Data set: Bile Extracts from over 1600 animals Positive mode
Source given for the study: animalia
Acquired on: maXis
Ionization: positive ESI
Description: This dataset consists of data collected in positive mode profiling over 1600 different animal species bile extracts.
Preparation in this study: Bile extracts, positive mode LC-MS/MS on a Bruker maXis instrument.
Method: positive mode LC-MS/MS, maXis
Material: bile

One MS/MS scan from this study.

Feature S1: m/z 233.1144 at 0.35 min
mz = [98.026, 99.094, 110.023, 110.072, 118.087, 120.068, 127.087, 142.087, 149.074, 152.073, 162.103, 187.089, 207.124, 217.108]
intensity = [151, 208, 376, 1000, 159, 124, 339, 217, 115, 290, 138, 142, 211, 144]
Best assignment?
Low-mass fragments fit 118.087 C5H12NO2+. No confident formula. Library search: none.
